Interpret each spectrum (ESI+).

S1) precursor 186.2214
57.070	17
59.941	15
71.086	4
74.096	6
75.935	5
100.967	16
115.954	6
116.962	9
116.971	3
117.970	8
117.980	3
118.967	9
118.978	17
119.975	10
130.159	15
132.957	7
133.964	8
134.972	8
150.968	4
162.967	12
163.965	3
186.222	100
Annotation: Ion formula C12H28N+; adduct and structure open. Eluted at 6.1 min.

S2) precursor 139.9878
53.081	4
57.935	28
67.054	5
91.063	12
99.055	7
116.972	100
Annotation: Not annotated. Eluted at 5.8 min.

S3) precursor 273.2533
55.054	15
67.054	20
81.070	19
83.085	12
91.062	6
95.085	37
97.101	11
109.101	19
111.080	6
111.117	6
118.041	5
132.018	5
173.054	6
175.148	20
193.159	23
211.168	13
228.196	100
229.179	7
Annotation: Candidate ion formulas, none certain: C15H33N2O2+ 0.56. If right, neutral C15H32N2O2, [M+H]+. Under C15H33N2O2+: assigned ions: 228.196 C13H26NO2+, 111.117 C8H15+, 111.080 C7H11O+, 109.101 C8H13+, 97.101 C7H13+, 95.085 C7H11+, 83.085 C6H11+, 81.070 C6H9+, 67.054 C5H7+, 55.054 C4H7+. Mass differences fit C2H7N to 228.196. Eluted at 5.9 min.

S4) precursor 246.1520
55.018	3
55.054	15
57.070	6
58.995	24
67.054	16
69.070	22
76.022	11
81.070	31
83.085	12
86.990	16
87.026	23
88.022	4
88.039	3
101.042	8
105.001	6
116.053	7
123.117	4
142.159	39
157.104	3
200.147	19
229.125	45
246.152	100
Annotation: Likely 2-octyl-1,3-thiazolidine-4-carboxylic acid, CCCCCCCCC1NC(C(=O)O)CS1 (C12H23NO2S, [M+H]+). Class: Carboxylic acids and derivatives. Eluted at 5.8 min.
Assigned peaks: m/z 55.018 C3H3O+; m/z 55.054 C4H7+; m/z 57.070 C4H9+ (piece *CCCC); m/z 58.995 C2H3S+; m/z 67.054 C5H7+; m/z 69.070 C5H9+; m/z 76.022 C2H6NS+; m/z 81.070 C6H9+; m/z 83.085 C6H11+; m/z 86.990 C3H3OS+; m/z 87.026 C4H7S+; m/z 88.022 C3H6NS+; m/z 88.039 C3H6NO2+; m/z 101.042 C5H9S+; m/z 105.001 C3H5O2S+; m/z 116.053 C5H10NS+; m/z 123.117 C9H15+; m/z 142.159 C9H20N+; m/z 157.104 C9H17S+ (loss of C3H7NO2); m/z 200.147 C11H22NS+ (loss of CH2O2); m/z 229.125 C12H21O2S+ (loss of NH3); m/z 246.152 C12H24NO2S+ (precursor)
Candidates for C12H23NO2S [M+H]+, with the chance of each: 2-octyl-1,3-thiazolidine-4-carboxylic acid, CCCCCCCCC1NC(C(=O)O)CS1: 0.70; none of these: 0.30

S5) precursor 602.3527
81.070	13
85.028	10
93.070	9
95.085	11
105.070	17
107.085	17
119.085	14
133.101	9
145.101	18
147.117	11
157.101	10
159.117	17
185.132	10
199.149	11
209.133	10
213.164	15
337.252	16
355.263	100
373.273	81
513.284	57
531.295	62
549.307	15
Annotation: Ion formula C30H52NO11+; adduct and structure open. Class: Steroids and steroid derivatives. Eluted at 5.7 min.
Assigned peaks: m/z 81.070 C6H9+; m/z 85.028 C4H5O2+; m/z 93.070 C7H9+; m/z 95.085 C7H11+; m/z 105.070 C8H9+; m/z 107.085 C8H11+; m/z 119.085 C9H11+; m/z 133.101 C10H13+; m/z 145.101 C11H13+; m/z 147.117 C11H15+; m/z 157.101 C12H13+; m/z 159.117 C12H15+; m/z 185.132 C14H17+; m/z 199.149 C15H19+; m/z 209.133 C16H17+; m/z 213.164 C16H21+; m/z 373.273 C24H37O3+; m/z 513.284 C30H41O7+ (loss of H11NO4); m/z 531.295 C30H43O8+ (loss of H9NO3); m/z 549.307 C30H45O9+ (loss of 2 H2O + NH3)

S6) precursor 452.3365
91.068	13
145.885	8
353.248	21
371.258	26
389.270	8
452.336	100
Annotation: Ion C26H46NO5+, likely [M+NH4]+ of C26H42O5; structure open. Class: Steroids and steroid derivatives. Eluted at 6.0 min.
Assigned peaks: m/z 353.248 C24H33O2+ (loss of C2H13NO3); m/z 371.258 C24H35O3+ (loss of C2H11NO2); m/z 452.336 C26H46NO5+ (precursor)
Candidates for C26H42O5 [M+NH4]+, with the chance of each: CCOC(=O)CCC(C)C1CCC2C3C(O)CC4CC(O)CCC4(C)C3CC(=O)C12C (in silico): 0.14; none of these: 0.86

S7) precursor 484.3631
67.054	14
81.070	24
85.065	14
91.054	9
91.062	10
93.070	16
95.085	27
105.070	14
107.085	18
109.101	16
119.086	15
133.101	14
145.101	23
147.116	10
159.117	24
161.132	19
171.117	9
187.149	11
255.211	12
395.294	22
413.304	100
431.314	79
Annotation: [M+NH4]+ of C27H46O6; probably CC(CCCC(CO)C(=O)O)C1CCC2C3C(O)CC4CC(O)CCC4(C)C3CC(O)C12C or a near isomer. Class: Steroids and steroid derivatives. Eluted at 5.8 min.
Assigned peaks: m/z 67.054 C5H7+; m/z 81.070 C6H9+; m/z 85.065 C5H9O+; m/z 91.054 C7H7+; m/z 93.070 C7H9+; m/z 95.085 C7H11+; m/z 105.070 C8H9+; m/z 107.085 C8H11+; m/z 109.101 C8H13+; m/z 119.086 C9H11+; m/z 133.101 C10H13+; m/z 145.101 C11H13+; m/z 147.116 C11H15+; m/z 159.117 C12H15+; m/z 161.132 C12H17+; m/z 171.117 C13H15+; m/z 187.149 C14H19+; m/z 255.211 C19H27+; m/z 395.294 C27H39O2+ (loss of H11NO4); m/z 413.304 C27H41O3+ (loss of H9NO3); m/z 431.314 C27H43O4+ (loss of 2 H2O + NH3)
Candidates for C27H46O6 [M+NH4]+, with the chance of each: CC(CCC(O)C(C)C(=O)O)C1CCC2C3C(O)CC4CC(O)CCC4(C)C3CC(O)C12C: 0.09; CC(CCCC(CO)C(=O)O)C1CCC2C3C(O)CC4CC(O)CCC4(C)C3CC(O)C12C: 0.08; CC(CCCC(C)C1CCC2C3C(O)CC4CC(O)CC(O)C4(C)C3CC(O)C12C)C(=O)O: 0.03; none of these: 0.80

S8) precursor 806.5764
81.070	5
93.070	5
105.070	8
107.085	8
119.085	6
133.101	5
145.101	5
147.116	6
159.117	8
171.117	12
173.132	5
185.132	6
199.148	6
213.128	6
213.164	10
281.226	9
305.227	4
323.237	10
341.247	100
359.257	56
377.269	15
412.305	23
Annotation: Fragments with one fitting formula: 171.117 C13H15+, 159.117 C12H15+, 147.116 C11H15+, 145.101 C11H13+, 119.085 C9H11+, 107.085 C8H11+, 105.070 C8H9+, 93.070 C7H9+. Eluted at 5.8 min.

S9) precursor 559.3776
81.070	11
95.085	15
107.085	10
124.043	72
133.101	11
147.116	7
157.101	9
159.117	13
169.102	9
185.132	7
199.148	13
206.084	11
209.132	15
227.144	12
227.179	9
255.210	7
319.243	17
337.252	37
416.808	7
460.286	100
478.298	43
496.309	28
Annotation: Ion C29H55N2O6S+, likely [M+NH4]+ of C29H51NO6S; structure open. Class: Steroids and steroid derivatives. Eluted at 5.9 min.
Assigned peaks: m/z 81.070 C6H9+; m/z 95.085 C7H11+; m/z 107.085 C8H11+; m/z 124.043 C3H10NO2S+; m/z 133.101 C10H13+; m/z 147.116 C11H15+; m/z 157.101 C12H13+; m/z 159.117 C12H15+; m/z 169.102 C13H13+; m/z 185.132 C14H17+; m/z 199.148 C15H19+; m/z 206.084 C8H16NO3S+; m/z 227.144 C16H19O+; m/z 227.179 C17H23+; m/z 255.210 C19H27+; m/z 337.252 C16H37N2O3S+; m/z 460.286 C27H42NO3S+ (loss of C2H13NO3); m/z 478.298 C27H44NO4S+ (loss of C2H11NO2); m/z 496.309 C27H46NO5S+ (loss of C2H9NO)

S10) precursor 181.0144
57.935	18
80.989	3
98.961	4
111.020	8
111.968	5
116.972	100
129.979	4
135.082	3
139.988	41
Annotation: Reads as inorganic or metal-containing ion. Eluted at 6.0 min.

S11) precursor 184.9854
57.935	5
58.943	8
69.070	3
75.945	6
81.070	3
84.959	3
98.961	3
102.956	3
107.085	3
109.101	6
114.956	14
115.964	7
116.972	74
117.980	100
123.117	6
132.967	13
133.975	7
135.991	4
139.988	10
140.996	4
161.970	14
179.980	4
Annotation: Reads as inorganic or metal-containing ion. Eluted at 5.7 min.

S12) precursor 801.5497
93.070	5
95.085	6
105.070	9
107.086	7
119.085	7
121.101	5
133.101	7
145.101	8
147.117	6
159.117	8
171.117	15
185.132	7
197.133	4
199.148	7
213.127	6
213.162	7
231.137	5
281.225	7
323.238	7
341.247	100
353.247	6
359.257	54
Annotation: Fragments with one fitting formula: 171.117 C13H15+, 159.117 C12H15+, 147.117 C11H15+, 145.101 C11H13+, 133.101 C10H13+, 119.085 C9H11+, 107.086 C8H11+, 105.070 C8H9+, 95.085 C7H11+. Eluted at 5.8 min.

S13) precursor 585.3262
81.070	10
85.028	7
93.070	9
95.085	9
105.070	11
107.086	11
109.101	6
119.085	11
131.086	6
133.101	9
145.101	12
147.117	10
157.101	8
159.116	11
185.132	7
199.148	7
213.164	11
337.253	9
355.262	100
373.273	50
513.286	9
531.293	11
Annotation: [M+H]+ of C30H48O11; probably Cholic acid glucuronide, CC(CCC(=O)O)C1CCC2C3C(O)CC4CC(OC5OC(C(=O)O)C(O)C(O)C5O)CCC4(C)C3CC(O)C12C or a near isomer. Class: Steroids and steroid derivatives. Eluted at 5.6 min.
Assigned peaks: m/z 81.070 C6H9+; m/z 85.028 C4H5O2+; m/z 93.070 C7H9+; m/z 95.085 C7H11+; m/z 105.070 C8H9+; m/z 107.086 C8H11+; m/z 109.101 C8H13+; m/z 119.085 C9H11+; m/z 131.086 C10H11+; m/z 133.101 C10H13+; m/z 145.101 C11H13+; m/z 147.117 C11H15+; m/z 157.101 C12H13+; m/z 159.116 C12H15+; m/z 185.132 C14H17+; m/z 199.148 C15H19+; m/z 213.164 C16H21+; m/z 355.262 C24H35O2+; m/z 373.273 C24H37O3+; m/z 531.293 C30H43O8+ (loss of 3 H2O)

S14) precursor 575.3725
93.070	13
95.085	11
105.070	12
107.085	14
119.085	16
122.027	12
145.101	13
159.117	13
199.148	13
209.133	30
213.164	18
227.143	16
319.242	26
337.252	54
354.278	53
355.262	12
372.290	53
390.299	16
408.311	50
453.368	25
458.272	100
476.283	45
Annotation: Ion C29H55N2O7S+, likely [M+NH4]+ of C29H51NO7S; structure open. A better scan would help confirm this. Eluted at 5.7 min.
Assigned peaks: m/z 93.070 C7H9+; m/z 95.085 C7H11+; m/z 105.070 C8H9+; m/z 107.085 C8H11+; m/z 119.085 C9H11+; m/z 122.027 C3H8NO2S+; m/z 145.101 C11H13+; m/z 159.117 C12H15+; m/z 199.148 C15H19+; m/z 213.164 C16H21+; m/z 227.143 C16H19O+; m/z 319.242 C16H35N2O2S+; m/z 337.252 C16H37N2O3S+; m/z 390.299 C24H40NO3+; m/z 408.311 C24H42NO4+; m/z 453.368 C26H49N2O4+; m/z 458.272 C27H40NO3S+; m/z 476.283 C27H42NO4S+ (loss of C2H13NO3)
Candidates for C29H51NO7S [M+NH4]+, with the chance of each: CC(CCCC(C)C1CCC2C3C(O)CC4CC(O)CCC4(C)C3CC(O)C12C)C(=O)NCCS(=O)(=O)O: 0.19; none of these: 0.81

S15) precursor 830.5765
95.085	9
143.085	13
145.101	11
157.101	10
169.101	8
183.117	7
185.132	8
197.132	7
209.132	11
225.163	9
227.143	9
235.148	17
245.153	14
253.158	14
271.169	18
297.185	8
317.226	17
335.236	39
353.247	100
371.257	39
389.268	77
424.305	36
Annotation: [2M+NH4]+ of C24H38O5; probably 3-Dehydrocholic acid, CC(CCC(=O)O)C1CCC2C3C(O)CC4CC(=O)CCC4(C)C3CC(O)C12C or a near isomer. Class: Steroids and steroid derivatives. This ion alone may not settle the call. Eluted at 5.8 min.
Assigned peaks: m/z 95.085 C7H11+; m/z 143.085 C11H11+; m/z 145.101 C11H13+; m/z 157.101 C12H13+; m/z 169.101 C13H13+; m/z 183.117 C14H15+; m/z 185.132 C14H17+; m/z 197.132 C15H17+; m/z 209.132 C16H17+; m/z 225.163 C17H21+; m/z 227.143 C16H19O+; m/z 235.148 C18H19+; m/z 245.153 C16H21O2+; m/z 253.158 C18H21O+; m/z 271.169 C18H23O2+; m/z 297.185 C20H25O2+; m/z 317.226 C24H29+; m/z 335.236 C24H31O+; m/z 353.247 C24H33O2+; m/z 371.257 C24H35O3+; m/z 389.268 C24H37O4+; m/z 424.305 C24H42NO5+

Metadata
Species: Mus musculus
Instrument: Q Exactive
Preparation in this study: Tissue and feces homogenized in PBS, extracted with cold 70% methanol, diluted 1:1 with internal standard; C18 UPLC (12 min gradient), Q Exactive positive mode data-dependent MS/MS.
Extract: 70% methanol
Material: ileum
Genotype: Baat knockout
Study: BAAT knockout mouse metabolome
